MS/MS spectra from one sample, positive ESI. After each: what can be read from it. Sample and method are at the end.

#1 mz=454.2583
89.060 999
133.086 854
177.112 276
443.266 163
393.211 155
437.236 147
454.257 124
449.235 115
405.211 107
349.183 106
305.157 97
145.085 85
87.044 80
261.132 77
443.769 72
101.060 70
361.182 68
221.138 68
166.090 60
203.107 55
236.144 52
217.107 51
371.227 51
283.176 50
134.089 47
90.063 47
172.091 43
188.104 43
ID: Fragments with one fitting formula: 101.060 C5H9O2+, 89.060 C4H9O2+, 87.044 C4H7O2+. Commonly read as 89.060 (polyethylene glycol unit), though other structures fit. It comes off at 3.0 min.

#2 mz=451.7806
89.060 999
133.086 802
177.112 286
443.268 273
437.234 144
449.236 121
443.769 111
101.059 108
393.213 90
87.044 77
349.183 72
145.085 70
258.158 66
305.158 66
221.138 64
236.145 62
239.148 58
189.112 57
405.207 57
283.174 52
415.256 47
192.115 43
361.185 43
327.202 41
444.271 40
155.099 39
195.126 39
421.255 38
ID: Fragments with one fitting formula: 89.060 C4H9O2+, 87.044 C4H7O2+. Commonly read as 89.060 (polyethylene glycol unit), though other structures fit. It comes off at 3.0 min.

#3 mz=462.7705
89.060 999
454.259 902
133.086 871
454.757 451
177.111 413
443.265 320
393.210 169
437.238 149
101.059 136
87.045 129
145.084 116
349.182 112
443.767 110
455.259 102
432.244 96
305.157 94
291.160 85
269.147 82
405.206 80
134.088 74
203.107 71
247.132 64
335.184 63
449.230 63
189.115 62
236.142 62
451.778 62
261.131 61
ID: Fragments with one fitting formula: 101.059 C5H9O2+, 89.060 C4H9O2+. Commonly read as 89.060 (polyethylene glycol unit), though other structures fit. It comes off at 3.1 min.

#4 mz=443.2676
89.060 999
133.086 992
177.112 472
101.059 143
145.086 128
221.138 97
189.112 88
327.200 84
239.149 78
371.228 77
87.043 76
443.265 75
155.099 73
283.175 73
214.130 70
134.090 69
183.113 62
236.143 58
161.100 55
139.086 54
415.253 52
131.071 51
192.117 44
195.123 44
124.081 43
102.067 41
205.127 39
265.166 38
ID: Fragments with one fitting formula: 145.086 C7H13O3+, 139.086 C7H11N2O+, 131.071 C6H11O3+, 101.059 C5H9O2+, 89.060 C4H9O2+. Commonly read as 89.060 (polyethylene glycol unit), though other structures fit. It comes off at 3.1 min.

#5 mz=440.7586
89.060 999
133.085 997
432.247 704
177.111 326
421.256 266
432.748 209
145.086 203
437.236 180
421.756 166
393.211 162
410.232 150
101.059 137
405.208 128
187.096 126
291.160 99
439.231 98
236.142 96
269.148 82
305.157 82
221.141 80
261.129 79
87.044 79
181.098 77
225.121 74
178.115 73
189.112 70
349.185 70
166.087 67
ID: Fragments with one fitting formula: 89.060 C4H9O2+, 87.044 C4H7O2+. Commonly read as 89.060 (polyethylene glycol unit), though other structures fit. It comes off at 3.0 min.

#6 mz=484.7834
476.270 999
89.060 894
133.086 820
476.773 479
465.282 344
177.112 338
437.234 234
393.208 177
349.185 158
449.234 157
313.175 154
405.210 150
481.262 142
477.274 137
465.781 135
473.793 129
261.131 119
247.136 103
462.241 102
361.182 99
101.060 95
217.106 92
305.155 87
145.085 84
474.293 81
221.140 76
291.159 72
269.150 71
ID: Fragments with one fitting formula: 101.060 C5H9O2+, 89.060 C4H9O2+. Commonly read as 89.060 (polyethylene glycol unit), though other structures fit. It comes off at 3.1 min.

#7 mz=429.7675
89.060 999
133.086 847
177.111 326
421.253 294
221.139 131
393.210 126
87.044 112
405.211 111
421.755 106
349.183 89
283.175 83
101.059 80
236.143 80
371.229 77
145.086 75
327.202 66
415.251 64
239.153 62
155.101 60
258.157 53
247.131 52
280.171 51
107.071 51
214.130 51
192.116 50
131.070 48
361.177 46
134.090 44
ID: Fragments with one fitting formula: 145.086 C7H13O3+, 101.059 C5H9O2+, 89.060 C4H9O2+, 87.044 C4H7O2+. Commonly read as 89.060 (polyethylene glycol unit), though other structures fit. It comes off at 3.0 min.

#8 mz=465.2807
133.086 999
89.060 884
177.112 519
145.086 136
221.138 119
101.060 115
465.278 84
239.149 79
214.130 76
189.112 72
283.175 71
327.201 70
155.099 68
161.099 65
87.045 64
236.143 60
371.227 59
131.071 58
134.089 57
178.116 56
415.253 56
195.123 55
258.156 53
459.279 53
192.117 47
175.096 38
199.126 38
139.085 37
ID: Fragments with one fitting formula: 145.086 C7H13O3+, 101.060 C5H9O2+, 89.060 C4H9O2+. Commonly read as 89.060 (polyethylene glycol unit), though other structures fit. Formula candidates: C21H41N2O9+ 0.40. It comes off at 3.1 min.

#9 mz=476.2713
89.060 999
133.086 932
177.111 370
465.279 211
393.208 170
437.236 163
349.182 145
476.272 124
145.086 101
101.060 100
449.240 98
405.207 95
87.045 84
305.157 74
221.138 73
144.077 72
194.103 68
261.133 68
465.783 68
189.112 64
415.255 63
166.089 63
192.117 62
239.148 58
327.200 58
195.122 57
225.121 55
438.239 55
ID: Ion formula probably C20H38N5O8+. The call may need more than this one scan. Estimated probability 0.63. It comes off at 3.1 min.
Peaks: 476.272: precursor; 415.255: C19H35N4O6+ (loss of CH3NO2); 327.200: C14H31O8+ (loss of C6H7N5); 261.133: C12H21O6+; 239.148: C10H23O6+; 221.138: C10H21O5+; 195.122: C8H19O5+; 189.112: C9H17O4+; 145.086: C7H13O3+; 144.077: C5H10N3O2+; 101.060: C5H9O2+; 89.060: C4H9O2+

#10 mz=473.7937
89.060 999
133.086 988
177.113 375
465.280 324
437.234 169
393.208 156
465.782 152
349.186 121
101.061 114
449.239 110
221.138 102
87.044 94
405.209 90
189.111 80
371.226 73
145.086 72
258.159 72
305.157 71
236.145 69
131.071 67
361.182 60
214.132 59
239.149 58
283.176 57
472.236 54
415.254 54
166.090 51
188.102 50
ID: Fragments with one fitting formula: 145.086 C7H13O3+, 89.060 C4H9O2+, 87.044 C4H7O2+. Commonly read as 89.060 (polyethylene glycol unit), though other structures fit. It comes off at 3.1 min.

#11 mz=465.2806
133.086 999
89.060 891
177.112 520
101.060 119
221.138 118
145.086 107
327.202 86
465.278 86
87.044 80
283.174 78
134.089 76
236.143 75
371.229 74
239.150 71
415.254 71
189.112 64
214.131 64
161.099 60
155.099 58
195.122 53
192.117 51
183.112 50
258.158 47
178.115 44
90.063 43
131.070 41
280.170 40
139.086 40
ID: Fragments with one fitting formula: 145.086 C7H13O3+, 101.060 C5H9O2+, 89.060 C4H9O2+, 87.044 C4H7O2+. Commonly read as 89.060 (polyethylene glycol unit), though other structures fit. It comes off at 3.1 min.

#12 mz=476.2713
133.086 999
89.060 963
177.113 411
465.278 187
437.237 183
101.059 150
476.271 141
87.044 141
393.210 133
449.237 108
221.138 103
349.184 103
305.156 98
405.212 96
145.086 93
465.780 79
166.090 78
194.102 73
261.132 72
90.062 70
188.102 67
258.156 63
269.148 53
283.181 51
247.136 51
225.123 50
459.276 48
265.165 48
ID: Ion formula probably C20H38N5O8+. The call may need more than this one scan. Estimated probability 0.65. It comes off at 3.1 min.
Peaks: 476.271: precursor; 405.212: C20H29N4O5+ (loss of H9NO3); 261.132: C12H21O6+; 258.156: C10H20N5O3+; 225.123: C11H17N2O3+; 221.138: C10H21O5+; 194.102: C7H16NO5+; 188.102: C7H14N3O3+; 145.086: C7H13O3+; 101.059: C5H9O2+; 89.060: C4H9O2+; 87.044: C4H7O2+

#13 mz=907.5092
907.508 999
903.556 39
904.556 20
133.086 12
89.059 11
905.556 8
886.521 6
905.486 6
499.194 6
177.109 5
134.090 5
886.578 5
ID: Fragments with one fitting formula: 89.059 C4H9O2+. Commonly read as 89.059 (polyethylene glycol unit), though other structures fit. It comes off at 3.1 min.

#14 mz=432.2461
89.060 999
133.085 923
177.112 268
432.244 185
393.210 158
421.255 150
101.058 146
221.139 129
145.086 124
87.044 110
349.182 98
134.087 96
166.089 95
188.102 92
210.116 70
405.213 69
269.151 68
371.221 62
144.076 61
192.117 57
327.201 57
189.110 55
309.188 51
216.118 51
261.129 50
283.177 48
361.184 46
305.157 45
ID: Fragments with one fitting formula: 145.086 C7H13O3+, 89.060 C4H9O2+, 87.044 C4H7O2+. Commonly read as 89.060 (polyethylene glycol unit), though other structures fit. It comes off at 3.0 min.

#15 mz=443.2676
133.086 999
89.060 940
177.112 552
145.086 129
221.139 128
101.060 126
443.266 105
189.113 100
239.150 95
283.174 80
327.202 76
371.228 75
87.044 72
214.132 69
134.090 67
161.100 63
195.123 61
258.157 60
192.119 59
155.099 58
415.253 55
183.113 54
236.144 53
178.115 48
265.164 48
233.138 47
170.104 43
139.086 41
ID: Fragments with one fitting formula: 145.086 C7H13O3+, 101.060 C5H9O2+, 89.060 C4H9O2+, 87.044 C4H7O2+. Commonly read as 89.060 (polyethylene glycol unit), though other structures fit. It comes off at 3.0 min.

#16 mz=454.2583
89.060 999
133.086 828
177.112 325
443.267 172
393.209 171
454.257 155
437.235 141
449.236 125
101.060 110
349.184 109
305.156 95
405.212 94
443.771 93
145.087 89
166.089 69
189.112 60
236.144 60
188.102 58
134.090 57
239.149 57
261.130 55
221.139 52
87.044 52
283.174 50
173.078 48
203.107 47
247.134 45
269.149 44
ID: Fragments with one fitting formula: 101.060 C5H9O2+, 89.060 C4H9O2+, 87.044 C4H7O2+. Commonly read as 89.060 (polyethylene glycol unit), though other structures fit. Formula candidates: C19H40N3O7S+ 0.09. It comes off at 3.0 min.

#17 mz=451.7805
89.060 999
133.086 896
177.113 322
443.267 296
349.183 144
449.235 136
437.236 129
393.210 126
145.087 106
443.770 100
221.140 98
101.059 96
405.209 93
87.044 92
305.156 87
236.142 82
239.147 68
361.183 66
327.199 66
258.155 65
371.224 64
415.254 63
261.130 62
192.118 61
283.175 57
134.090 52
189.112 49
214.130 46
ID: Fragments with one fitting formula: 89.060 C4H9O2+, 87.044 C4H7O2+. Commonly read as 89.060 (polyethylene glycol unit), though other structures fit. It comes off at 3.0 min.

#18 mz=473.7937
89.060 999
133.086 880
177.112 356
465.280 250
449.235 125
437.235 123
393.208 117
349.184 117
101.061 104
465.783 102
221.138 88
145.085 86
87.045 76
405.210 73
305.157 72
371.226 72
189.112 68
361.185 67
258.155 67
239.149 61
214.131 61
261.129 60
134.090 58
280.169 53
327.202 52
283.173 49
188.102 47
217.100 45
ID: Fragments with one fitting formula: 145.085 C7H13O3+, 89.060 C4H9O2+. Commonly read as 89.060 (polyethylene glycol unit), though other structures fit. It comes off at 3.1 min.

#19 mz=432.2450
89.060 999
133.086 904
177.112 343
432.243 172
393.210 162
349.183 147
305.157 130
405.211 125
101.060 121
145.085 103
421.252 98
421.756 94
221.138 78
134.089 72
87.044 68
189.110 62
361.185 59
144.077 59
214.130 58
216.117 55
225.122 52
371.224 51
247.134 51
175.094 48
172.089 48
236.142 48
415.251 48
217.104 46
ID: Fragments with one fitting formula: 144.077 C5H10N3O2+, 101.060 C5H9O2+, 89.060 C4H9O2+, 87.044 C4H7O2+. Commonly read as 89.060 (polyethylene glycol unit), though other structures fit. Formula candidates: C18H34N5O7+ 0.11. It comes off at 3.0 min.
